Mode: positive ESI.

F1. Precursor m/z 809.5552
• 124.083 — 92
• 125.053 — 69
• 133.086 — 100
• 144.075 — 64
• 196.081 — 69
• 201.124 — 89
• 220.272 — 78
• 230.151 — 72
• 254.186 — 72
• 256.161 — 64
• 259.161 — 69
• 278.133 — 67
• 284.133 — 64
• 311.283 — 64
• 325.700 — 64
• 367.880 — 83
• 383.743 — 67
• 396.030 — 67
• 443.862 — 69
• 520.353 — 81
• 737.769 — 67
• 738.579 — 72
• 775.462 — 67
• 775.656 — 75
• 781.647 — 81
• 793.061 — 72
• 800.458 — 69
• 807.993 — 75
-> Best ion formula, uncertain: C40H82NaO14+. This ion alone may not settle the call. Elutes at 443 s.

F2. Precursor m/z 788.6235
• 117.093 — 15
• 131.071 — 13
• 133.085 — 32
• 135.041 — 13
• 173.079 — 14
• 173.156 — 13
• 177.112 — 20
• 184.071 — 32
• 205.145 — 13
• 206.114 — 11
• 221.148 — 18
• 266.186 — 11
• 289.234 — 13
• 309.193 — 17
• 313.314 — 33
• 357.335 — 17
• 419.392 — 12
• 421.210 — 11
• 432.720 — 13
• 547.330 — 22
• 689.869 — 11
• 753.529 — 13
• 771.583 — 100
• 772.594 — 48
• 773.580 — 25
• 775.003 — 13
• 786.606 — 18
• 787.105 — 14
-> Tentatively the lipid PC 36:1 (C44H86NO8P, [M+H]+). This scan alone may not settle the call. (p = 0.66). Elutes at 471 s.
Peak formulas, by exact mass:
771.583 = C44H84O8P+ loss of NH3
547.330 = C28H52O8P+
357.335 = C22H45O3+
289.234 = C16H33O4+
266.186 = C12H29NO3P+
184.071 = C5H15NO4P+
173.079 = C8H13O4+
131.071 = C6H11O3+

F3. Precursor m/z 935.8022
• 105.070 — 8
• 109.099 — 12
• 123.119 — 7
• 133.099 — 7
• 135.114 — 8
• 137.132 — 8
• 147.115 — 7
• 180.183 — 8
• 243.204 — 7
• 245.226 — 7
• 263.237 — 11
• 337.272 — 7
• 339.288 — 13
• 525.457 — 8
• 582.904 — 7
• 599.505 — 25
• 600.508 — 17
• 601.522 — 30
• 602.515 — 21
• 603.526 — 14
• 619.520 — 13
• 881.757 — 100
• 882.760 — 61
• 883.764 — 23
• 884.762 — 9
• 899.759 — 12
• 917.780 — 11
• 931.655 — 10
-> C61H107O6+; most likely C61H106O6 as [M+H]+. No structure assigned. Likely class: Glycerolipids. (p = 0.75). Elutes at 522 s.
Peak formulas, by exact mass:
917.780 = C61H105O5+ loss of H2O
881.757 = C57H101O6+ loss of C4H6
619.520 = C39H71O5+
603.526 = C39H71O4+
601.522 = C39H69O4+
599.505 = C39H67O4+
339.288 = C21H39O3+
337.272 = C21H37O3+
263.237 = C18H31O+
245.226 = C18H29+
147.115 = C11H15+
137.132 = C10H17+
133.099 = C10H13+
109.099 = C8H13+
105.070 = C8H9+

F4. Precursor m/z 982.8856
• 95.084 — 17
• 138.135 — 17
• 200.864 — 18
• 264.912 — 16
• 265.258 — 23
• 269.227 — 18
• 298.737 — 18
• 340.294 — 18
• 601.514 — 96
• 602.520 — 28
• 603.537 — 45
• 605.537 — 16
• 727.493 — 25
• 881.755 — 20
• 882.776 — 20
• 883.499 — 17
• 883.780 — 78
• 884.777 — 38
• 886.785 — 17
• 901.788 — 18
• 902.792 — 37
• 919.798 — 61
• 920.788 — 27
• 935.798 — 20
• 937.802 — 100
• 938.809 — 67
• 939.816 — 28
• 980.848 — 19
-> Best ion formula, uncertain: C63H116NO6+. Likely class: Glycerolipids. (p = 0.75). Elutes at 593 s.
Peak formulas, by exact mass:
938.809 = C60H108NO6+ loss of C3H8
919.798 = C61H107O5+ loss of C2H9NO
902.792 = C60H104NO4+ loss of C3H12O2
901.788 = C61H105O4+ loss of C2H11NO2
886.785 = C56H104NO6+ loss of C7H12
884.777 = C60H102NO3+ loss of C3H14O3
881.755 = C57H101O6+
603.537 = C39H71O4+
601.514 = C39H69O4+
269.227 = C20H29+
95.084 = C7H11+

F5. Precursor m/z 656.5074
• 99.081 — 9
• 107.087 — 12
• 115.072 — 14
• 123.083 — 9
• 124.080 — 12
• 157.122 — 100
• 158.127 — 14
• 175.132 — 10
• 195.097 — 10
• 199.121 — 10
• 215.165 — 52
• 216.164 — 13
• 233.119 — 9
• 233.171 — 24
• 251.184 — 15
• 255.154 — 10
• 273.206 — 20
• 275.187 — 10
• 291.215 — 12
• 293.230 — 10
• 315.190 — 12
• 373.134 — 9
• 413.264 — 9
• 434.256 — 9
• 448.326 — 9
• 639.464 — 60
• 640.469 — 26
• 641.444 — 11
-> Best ion formula, uncertain: C37H70NO8+. The call may need more than this one scan. (p = 0.53). Elutes at 375 s.
Peak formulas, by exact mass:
448.326 = C23H46NO7+
315.190 = C20H27O3+
293.230 = C15H33O5+
291.215 = C15H31O5+
273.206 = C15H29O4+
251.184 = C12H27O5+
233.171 = C12H25O4+
215.165 = C12H23O3+
175.132 = C9H19O3+
157.122 = C9H17O2+
99.081 = C6H11O+

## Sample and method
Source: Homo sapiens
Acquired on: maXis
Study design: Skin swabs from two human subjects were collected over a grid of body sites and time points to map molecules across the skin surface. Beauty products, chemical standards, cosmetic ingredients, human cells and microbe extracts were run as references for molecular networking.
This injection: material: skin swab
Study: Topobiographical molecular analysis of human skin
